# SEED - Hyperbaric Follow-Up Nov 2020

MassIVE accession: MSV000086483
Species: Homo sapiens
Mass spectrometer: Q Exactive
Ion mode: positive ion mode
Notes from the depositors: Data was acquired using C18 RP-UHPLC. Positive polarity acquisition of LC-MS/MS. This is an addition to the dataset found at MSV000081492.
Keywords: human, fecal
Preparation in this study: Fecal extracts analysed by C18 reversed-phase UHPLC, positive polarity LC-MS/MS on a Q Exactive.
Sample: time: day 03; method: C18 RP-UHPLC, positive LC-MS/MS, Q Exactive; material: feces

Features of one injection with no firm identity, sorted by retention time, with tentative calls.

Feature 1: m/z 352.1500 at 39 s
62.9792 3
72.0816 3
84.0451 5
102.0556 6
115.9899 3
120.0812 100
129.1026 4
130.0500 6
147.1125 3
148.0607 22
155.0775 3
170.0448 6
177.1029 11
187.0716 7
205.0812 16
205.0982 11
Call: Likely Phe-Gly-Glu, NC(Cc1ccccc1)C(=O)NCC(=O)NC(CCC(=O)O)C(=O)O or a close isomer (C16H21N3O6, [M+H]+). Class: Polypeptides.
Chance of each structure for C16H21N3O6 [M+H]+: Phe-Gly-Glu, NC(Cc1ccccc1)C(=O)NCC(=O)NC(CCC(=O)O)C(=O)O 74%; something else 26%
Peak assignments: m/z 84.0451 C4H6NO+; m/z 102.0556 C4H8NO2+; m/z 120.0812 C8H10N+; m/z 130.0500 C5H8NO3+; m/z 148.0607 C5H10NO4+; m/z 170.0448 C7H8NO4+ (C9H14N2O2 lost); m/z 177.1029 C10H13N2O+ (C6H9NO5 lost); m/z 187.0716 C7H11N2O4+ (C9H11NO2 lost); m/z 205.0982 C11H13N2O2+ (C5H9NO4 lost)

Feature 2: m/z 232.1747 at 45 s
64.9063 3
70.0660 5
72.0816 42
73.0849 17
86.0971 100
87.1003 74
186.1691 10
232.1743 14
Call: Precursor loses CH2O2 to 186.1691. By mass alone: 86.0971 C5H12N+. Possible markers: 86.0971 (leucine or isoleucine immonium). Formula: undetermined. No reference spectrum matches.

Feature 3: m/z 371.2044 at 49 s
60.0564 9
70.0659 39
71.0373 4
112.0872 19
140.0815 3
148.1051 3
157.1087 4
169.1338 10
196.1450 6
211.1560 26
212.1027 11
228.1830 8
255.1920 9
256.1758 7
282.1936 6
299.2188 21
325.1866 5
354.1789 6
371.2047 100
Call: Precursor loses NH3 to 354.1789. By mass alone: 169.1338 C9H17N2O+, 157.1087 C6H13N4O+, 112.0872 C5H10N3+. Formula: undetermined. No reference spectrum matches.

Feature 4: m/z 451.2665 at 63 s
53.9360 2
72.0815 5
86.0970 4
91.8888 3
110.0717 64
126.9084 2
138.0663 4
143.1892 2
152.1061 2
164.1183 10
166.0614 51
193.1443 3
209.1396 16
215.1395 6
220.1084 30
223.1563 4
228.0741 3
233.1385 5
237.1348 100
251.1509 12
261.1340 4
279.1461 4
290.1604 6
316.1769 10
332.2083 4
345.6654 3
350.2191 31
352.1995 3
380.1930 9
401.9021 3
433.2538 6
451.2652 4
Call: Ion formula probably C21H35N6O5+.
Peak assignments: m/z 72.0815 C4H10N+; m/z 86.0970 C5H12N+; m/z 110.0717 C5H8N3+; m/z 138.0663 C6H8N3O+; m/z 164.1183 C9H14N3+; m/z 166.0614 C7H8N3O2+; m/z 215.1395 C10H19N2O3+; m/z 220.1084 C11H14N3O2+; m/z 223.1563 C11H19N4O+; m/z 233.1385 C11H21O5+; m/z 237.1348 C11H17N4O2+; m/z 251.1509 C12H19N4O2+; m/z 279.1461 C13H19N4O3+ (C8H16N2O2 lost); m/z 316.1769 C16H22N5O2+ (C5H13NO3 lost); m/z 350.2191 C17H28N5O3+ (C4H7NO2 lost); m/z 380.1930 C17H26N5O5+ (C4H9N lost); m/z 451.2652 precursor

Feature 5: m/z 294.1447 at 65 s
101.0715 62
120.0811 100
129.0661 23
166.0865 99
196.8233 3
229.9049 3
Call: Likely Ala-Gly-Phe, CC(N)C(=O)NCC(=O)NC(Cc1ccccc1)C(=O)O or a close isomer (C14H19N3O4, [M+H]+). Class: Polypeptides.
Chance of each structure for C14H19N3O4 [M+H]+: Ala-Gly-Phe, CC(N)C(=O)NCC(=O)NC(Cc1ccccc1)C(=O)O 74%; something else 26%
Peak assignments: m/z 101.0715 C4H9N2O+ (C10H11NO3 lost); m/z 120.0811 C8H10N+ (C6H10N2O4 lost); m/z 129.0661 C5H9N2O2+ (C9H11NO2 lost); m/z 166.0865 C9H12NO2+ (C5H8N2O2 lost)

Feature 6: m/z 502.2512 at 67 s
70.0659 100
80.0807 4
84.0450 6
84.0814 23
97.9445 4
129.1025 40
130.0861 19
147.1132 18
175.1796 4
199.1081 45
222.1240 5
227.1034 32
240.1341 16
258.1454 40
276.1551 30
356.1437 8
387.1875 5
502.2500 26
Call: C21H36N5O9+; most likely C21H35N5O9 as [M+H]+. No structure assigned.
Chance of each structure for C21H35N5O9 [M+H]+: NCCCCC(NC(=O)C(CCC(=O)O)NC(=O)C(CCC(=O)O)NC(=O)C1CCCN1)C(=O)O (in silico) 11%; NCCCCC(NC(=O)C(CCC(=O)O)NC(=O)C1CCCN1C(=O)C(N)CCC(=O)O)C(=O)O (in silico) 3%; something else 86%
Peak assignments: m/z 70.0659 C4H8N+; m/z 84.0450 C4H6NO+; m/z 84.0814 C5H10N+; m/z 129.1025 C6H13N2O+; m/z 130.0861 C6H12NO2+; m/z 147.1132 C6H15N2O2+; m/z 199.1081 C9H15N2O3+; m/z 222.1240 C11H16N3O2+; m/z 227.1034 C10H15N2O4+; m/z 240.1341 C11H18N3O3+; m/z 258.1454 C11H20N3O4+; m/z 276.1551 C11H22N3O5+; m/z 387.1875 C16H27N4O7+ (C5H9NO2 lost); m/z 502.2500 precursor

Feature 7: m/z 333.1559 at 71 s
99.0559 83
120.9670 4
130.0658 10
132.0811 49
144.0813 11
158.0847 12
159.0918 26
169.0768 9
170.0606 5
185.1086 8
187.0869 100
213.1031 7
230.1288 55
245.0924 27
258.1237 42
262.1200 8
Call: Likely CC(N)C(=O)NC(Cc1c[nH]c2ccccc12)C(=O)NCC(=O)O or a close isomer (C16H20N4O4, [M+H]+). Class: Polypeptides.
Chance of each structure for C16H20N4O4 [M+H]+: CC(N)C(=O)NC(Cc1c[nH]c2ccccc12)C(=O)NCC(=O)O 75%; something else 25%
Peak assignments: m/z 99.0559 C4H7N2O+; m/z 130.0658 C9H8N+; m/z 132.0811 C9H10N+; m/z 144.0813 C10H10N+ (C6H11N3O4 lost); m/z 158.0847 C10H10N2+•; m/z 159.0918 C10H11N2+ (C6H10N2O4 lost); m/z 169.0768 C11H9N2+ (C5H12N2O4 lost); m/z 170.0606 C11H8NO+ (C5H13N3O3 lost); m/z 185.1086 C12H13N2+ (C4H8N2O4 lost); m/z 187.0869 C11H11N2O+ (C5H10N2O3 lost); m/z 213.1031 C13H13N2O+ (C3H8N2O3 lost); m/z 230.1288 C13H16N3O+ (C3H5NO3 lost); m/z 245.0924 C13H13N2O3+ (C3H8N2O lost); m/z 258.1237 C14H16N3O2+ (C2H5NO2 lost); m/z 262.1200 C13H16N3O3+ (C3H5NO lost)

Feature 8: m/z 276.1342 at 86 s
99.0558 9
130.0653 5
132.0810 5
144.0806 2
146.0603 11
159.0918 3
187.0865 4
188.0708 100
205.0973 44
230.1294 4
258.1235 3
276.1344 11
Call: Likely Alanyl-tryptophan, CC(N)C(=O)NC(Cc1c[nH]c2ccccc12)C(=O)O or a close isomer (C14H17N3O3, [M+H]+). Class: Carboxylic acids and derivatives.
Chance of each structure for C14H17N3O3 [M+H]+: Alanyl-tryptophan, CC(N)C(=O)NC(Cc1c[nH]c2ccccc12)C(=O)O 74%; something else 26%
Peak assignments: m/z 99.0558 C4H7N2O+ (C10H11NO2 lost); m/z 130.0653 C9H8N+ (C5H10N2O3 lost); m/z 132.0810 C9H10N+ (C5H8N2O3 lost); m/z 146.0603 C9H8NO+ (C5H10N2O2 lost); m/z 187.0865 C11H11N2O+ (C3H7NO2 lost); m/z 188.0708 C11H10NO2+ (C3H8N2O lost); m/z 205.0973 C11H13N2O2+ (C3H5NO lost); m/z 230.1294 C13H16N3O+ (CH2O2 lost); m/z 276.1344 precursor

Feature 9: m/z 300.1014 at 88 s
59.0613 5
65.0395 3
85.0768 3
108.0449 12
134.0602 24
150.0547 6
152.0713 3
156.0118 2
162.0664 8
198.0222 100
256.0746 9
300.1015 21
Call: C12H18N3O4S+; most likely C12H17N3O4S as [M+H]+. No structure assigned. Class: Benzene and substituted derivatives.
Peak assignments: m/z 59.0613 C2H7N2+; m/z 108.0449 C6H6NO+ (C6H12N2O3S lost); m/z 134.0602 C8H8NO+ (C4H10N2O3S lost); m/z 150.0547 C8H8NO2+ (C4H10N2O2S lost); m/z 162.0664 C8H8N3O+ (C4H10O3S lost); m/z 198.0222 C8H8NO3S+ (C4H10N2O lost); m/z 300.1015 precursor

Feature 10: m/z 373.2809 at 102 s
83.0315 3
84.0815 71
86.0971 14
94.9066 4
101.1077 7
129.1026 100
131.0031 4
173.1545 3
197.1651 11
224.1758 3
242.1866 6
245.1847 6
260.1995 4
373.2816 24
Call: Tentatively Leu-Lys-Leu, CC(C)CC(N)C(=O)NC(CCCCN)C(=O)NC(CC(C)C)C(=O)O or a related isomer (C18H36N4O4, [M+H]+). Class: Polypeptides.
Peak assignments: m/z 84.0815 C5H10N+; m/z 86.0971 C5H12N+; m/z 101.1077 C5H13N2+; m/z 129.1026 C6H13N2O+; m/z 197.1651 C11H21N2O+ (C7H16N2O3 lost); m/z 242.1866 C12H24N3O2+ (C6H13NO2 lost); m/z 373.2816 precursor

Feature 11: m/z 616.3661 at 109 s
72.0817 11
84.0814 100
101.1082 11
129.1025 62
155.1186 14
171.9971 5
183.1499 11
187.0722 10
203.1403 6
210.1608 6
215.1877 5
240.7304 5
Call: Ion formula probably C27H50N7O9+.
Peak assignments: m/z 72.0817 C4H10N+; m/z 84.0814 C5H10N+; m/z 101.1082 C5H13N2+; m/z 129.1025 C6H13N2O+; m/z 155.1186 C8H15N2O+; m/z 183.1499 C10H19N2O+; m/z 203.1403 C9H19N2O3+; m/z 210.1608 C11H20N3O+; m/z 215.1877 C10H23N4O+

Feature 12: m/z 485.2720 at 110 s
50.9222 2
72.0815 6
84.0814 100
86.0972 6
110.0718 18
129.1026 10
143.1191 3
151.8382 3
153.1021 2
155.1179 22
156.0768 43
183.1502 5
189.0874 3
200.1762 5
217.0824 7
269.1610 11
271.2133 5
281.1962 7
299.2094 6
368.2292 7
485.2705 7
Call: By mass alone: 156.0768 C6H10N3O2+, 155.1179 C8H15N2O+, 129.1026 C6H13N2O+, 110.0718 C5H8N3+, 84.0814 C5H10N+. Possible markers: 110.0718 (histidine immonium), 84.0814 (lysine or pipecolate immonium). Formula candidates: C21H37N6O7+, score 0.10. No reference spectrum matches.

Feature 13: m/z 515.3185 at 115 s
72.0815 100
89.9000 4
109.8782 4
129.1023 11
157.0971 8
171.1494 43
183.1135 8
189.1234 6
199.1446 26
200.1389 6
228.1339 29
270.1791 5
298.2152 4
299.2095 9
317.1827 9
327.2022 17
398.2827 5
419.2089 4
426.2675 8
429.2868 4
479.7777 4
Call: C23H43N6O7+; most likely C23H42N6O7 as [M+H]+. No structure assigned.
Chance of each structure for C23H42N6O7 [M+H]+: CC(NC(=O)C(NC(=O)C(C)NC(=O)CNC(=O)C(NC(=O)C(N)C(C)C)C(C)C)C(C)C)C(=O)O (in silico) 13%; something else 87%
Peak assignments: m/z 72.0815 C4H10N+; m/z 129.1023 C6H13N2O+; m/z 157.0971 C7H13N2O2+; m/z 171.1494 C9H19N2O+; m/z 183.1135 C9H15N2O2+; m/z 189.1234 C8H17N2O3+; m/z 199.1446 C10H19N2O2+; m/z 200.1389 C9H18N3O2+; m/z 317.1827 C13H25N4O5+ (C10H18N2O2 lost)

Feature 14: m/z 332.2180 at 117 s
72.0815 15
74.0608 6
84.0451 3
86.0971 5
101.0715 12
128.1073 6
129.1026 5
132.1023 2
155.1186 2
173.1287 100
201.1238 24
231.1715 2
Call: C15H30N3O5+; most likely C15H29N3O5 as [M+H]+. No structure assigned.
Chance of each structure for C15H29N3O5 [M+H]+: Thr-Val-Leu, CC(C)CC(NC(=O)C(NC(=O)C(N)C(C)O)C(C)C)C(=O)O 20%; Thr-Val-Ile, CCC(C)C(NC(=O)C(NC(=O)C(N)C(C)O)C(C)C)C(=O)O 14%; something else 66%
Peak assignments: m/z 72.0815 C4H10N+; m/z 74.0608 C3H8NO+; m/z 86.0971 C5H12N+; m/z 101.0715 C4H9N2O+; m/z 128.1073 C7H14NO+; m/z 129.1026 C6H13N2O+; m/z 173.1287 C8H17N2O2+ (C7H13NO3 lost); m/z 201.1238 C9H17N2O3+ (C6H13NO2 lost)

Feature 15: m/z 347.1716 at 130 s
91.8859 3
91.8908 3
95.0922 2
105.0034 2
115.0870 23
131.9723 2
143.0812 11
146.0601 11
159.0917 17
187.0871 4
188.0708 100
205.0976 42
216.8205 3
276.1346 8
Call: Likely CC(N)C(=O)NC(C)C(=O)NC(Cc1c[nH]c2ccccc12)C(=O)O or a close isomer (C17H22N4O4, [M+H]+).
Chance of each structure for C17H22N4O4 [M+H]+: CC(N)C(=O)NC(C)C(=O)NC(Cc1c[nH]c2ccccc12)C(=O)O 73%; something else 27%
Peak assignments: m/z 115.0870 C5H11N2O+; m/z 143.0812 C6H11N2O2+; m/z 146.0601 C9H8NO+; m/z 159.0917 C10H11N2+ (C7H12N2O4 lost); m/z 187.0871 C11H11N2O+ (C6H12N2O3 lost); m/z 188.0708 C11H10NO2+ (C6H13N3O2 lost); m/z 205.0976 C11H13N2O2+ (C6H10N2O2 lost); m/z 276.1346 C14H18N3O3+ (C3H5NO lost)
